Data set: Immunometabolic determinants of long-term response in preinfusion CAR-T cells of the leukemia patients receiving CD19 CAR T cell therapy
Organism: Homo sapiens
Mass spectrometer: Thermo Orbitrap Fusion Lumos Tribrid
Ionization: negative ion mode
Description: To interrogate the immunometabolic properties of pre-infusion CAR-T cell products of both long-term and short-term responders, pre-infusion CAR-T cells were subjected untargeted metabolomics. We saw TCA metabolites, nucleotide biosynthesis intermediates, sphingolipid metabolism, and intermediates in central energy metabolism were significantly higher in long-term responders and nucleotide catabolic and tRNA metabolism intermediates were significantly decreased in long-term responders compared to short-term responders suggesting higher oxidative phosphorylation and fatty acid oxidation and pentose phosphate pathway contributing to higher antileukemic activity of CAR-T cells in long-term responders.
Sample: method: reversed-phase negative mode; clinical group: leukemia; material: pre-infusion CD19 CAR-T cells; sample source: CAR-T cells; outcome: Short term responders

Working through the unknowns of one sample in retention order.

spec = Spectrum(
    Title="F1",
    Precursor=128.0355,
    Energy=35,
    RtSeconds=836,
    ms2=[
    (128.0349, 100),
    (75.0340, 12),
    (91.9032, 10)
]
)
Tentative composition C5H6NO3-. A better scan would help confirm this.

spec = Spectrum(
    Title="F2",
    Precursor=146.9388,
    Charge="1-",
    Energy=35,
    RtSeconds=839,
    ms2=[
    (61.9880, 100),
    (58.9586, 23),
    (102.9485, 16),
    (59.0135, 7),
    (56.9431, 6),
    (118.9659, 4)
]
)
Reads as inorganic or metal-containing ion. A better scan would help confirm this. Estimated probability 0.78.

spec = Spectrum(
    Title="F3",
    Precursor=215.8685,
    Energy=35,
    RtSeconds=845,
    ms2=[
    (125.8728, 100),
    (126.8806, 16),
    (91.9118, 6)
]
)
Reads as inorganic or metal-containing ion. Estimated probability 0.80.
